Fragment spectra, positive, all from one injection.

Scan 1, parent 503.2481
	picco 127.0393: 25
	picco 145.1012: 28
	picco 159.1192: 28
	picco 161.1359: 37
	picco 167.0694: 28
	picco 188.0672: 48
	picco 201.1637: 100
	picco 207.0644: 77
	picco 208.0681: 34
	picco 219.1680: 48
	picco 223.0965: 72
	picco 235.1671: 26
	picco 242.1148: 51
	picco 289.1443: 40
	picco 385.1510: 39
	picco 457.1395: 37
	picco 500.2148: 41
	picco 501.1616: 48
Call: Best ion formula, uncertain: C24H39O11+. Elutes at 152 s.

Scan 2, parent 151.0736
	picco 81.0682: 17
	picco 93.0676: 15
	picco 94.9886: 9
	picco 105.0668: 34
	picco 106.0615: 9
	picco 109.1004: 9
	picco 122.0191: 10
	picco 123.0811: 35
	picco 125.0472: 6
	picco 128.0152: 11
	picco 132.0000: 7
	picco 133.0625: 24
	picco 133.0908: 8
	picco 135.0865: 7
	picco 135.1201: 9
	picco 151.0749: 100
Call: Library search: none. No formula scored well. Neutral losses: H2O to 133.0625, CH2O2 to 105.0668. Elutes at 159 s.

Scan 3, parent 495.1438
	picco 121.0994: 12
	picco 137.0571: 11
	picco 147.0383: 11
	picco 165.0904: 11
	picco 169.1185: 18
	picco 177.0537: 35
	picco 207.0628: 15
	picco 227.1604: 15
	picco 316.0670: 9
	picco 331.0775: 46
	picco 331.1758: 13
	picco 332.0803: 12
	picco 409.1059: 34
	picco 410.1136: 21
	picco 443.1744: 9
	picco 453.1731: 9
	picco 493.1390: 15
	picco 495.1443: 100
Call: Tentatively COc1cc(C=CC(=O)OCC2OC(OC(C)(C)C(=O)O)C(O)C(O)C2O)cc(OC)c1O or a related isomer (C21H28O12, [M+Na]+). A better scan would help confirm this. Elutes at 177 s.
Possible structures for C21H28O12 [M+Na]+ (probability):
COc1cc(C=CC(=O)OCC2OC(OC(C)(C)C(=O)O)C(O)C(O)C2O)cc(OC)c1O, p=59%
something else, p=41%
Peaks:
331.0775 C15H16NaO7+
177.0537 C10H9O3+
169.1185 C8H18NaO2+
165.0904 C10H13O2+
121.0994 C9H13+

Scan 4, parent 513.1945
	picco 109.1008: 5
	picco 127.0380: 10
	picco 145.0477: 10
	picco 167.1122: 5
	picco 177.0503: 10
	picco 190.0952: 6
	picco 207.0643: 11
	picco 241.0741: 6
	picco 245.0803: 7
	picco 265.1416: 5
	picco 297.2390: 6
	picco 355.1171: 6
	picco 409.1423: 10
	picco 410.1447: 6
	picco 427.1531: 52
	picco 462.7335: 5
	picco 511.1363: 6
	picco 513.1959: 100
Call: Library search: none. No formula scored well. Low-mass fragments fit 109.1008 C8H13+. Elutes at 181 s.

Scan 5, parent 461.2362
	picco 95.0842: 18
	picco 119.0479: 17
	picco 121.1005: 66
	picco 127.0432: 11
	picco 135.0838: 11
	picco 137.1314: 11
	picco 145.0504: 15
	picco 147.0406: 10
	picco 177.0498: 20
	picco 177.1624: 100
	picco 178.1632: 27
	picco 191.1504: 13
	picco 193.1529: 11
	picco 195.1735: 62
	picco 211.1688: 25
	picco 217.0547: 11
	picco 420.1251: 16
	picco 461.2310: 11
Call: Best ion formula, uncertain: C22H37O10+. Elutes at 196 s.
Peaks:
461.2310 precursor
217.0547 C5H13O9+
211.1688 C13H23O2+
195.1735 C13H23O+
177.1624 C13H21+
137.1314 C10H17+
121.1005 C9H13+
119.0479 C8H7O+
95.0842 C7H11+

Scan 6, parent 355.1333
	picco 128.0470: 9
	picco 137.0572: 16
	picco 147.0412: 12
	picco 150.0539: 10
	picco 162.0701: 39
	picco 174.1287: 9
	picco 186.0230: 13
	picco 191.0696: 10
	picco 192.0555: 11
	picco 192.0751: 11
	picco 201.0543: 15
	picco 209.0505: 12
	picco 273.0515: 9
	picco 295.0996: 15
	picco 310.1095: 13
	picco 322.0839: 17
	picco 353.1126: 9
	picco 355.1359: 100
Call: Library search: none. No formula scored well. Neutral losses: CH3NO to 310.1095. Elutes at 202 s.

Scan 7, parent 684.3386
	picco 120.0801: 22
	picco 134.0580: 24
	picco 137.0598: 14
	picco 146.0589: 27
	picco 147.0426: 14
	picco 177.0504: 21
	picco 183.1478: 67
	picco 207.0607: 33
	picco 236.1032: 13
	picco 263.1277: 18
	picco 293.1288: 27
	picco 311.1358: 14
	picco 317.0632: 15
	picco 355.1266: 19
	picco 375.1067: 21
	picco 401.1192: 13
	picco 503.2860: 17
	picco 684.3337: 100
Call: Best ion formula, uncertain: C38H46N5O7+. Elutes at 206 s.
Peaks:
684.3337 precursor
401.1192 C22H17N4O4+
311.1358 C18H19N2O3+
293.1288 C23H17+
207.0607 C6H11N2O6+
183.1478 C10H19N2O+
177.0504 C5H9N2O5+
147.0426 C9H7O2+
146.0589 C9H8NO+
137.0598 C8H9O2+
134.0580 C8H8NO+
120.0801 C8H10N+

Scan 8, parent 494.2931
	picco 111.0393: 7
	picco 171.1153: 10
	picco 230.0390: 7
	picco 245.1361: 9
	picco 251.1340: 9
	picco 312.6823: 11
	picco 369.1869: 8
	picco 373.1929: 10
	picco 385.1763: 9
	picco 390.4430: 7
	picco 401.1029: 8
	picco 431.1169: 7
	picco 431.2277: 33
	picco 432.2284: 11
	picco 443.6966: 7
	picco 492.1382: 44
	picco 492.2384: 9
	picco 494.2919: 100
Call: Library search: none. No formula scored well. Low-mass fragments fit 171.1153 C13H15+. Elutes at 253 s.

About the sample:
Sample origin: Citrus sinensis
Acquired on: maXis 4G
Preparation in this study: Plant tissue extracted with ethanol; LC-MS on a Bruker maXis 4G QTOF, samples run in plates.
Strain: Parson Brown
Health: Unclassified
Material: Roots
Hlb disease rating: 2
Genotype: rootstock: Sour Orange
Study: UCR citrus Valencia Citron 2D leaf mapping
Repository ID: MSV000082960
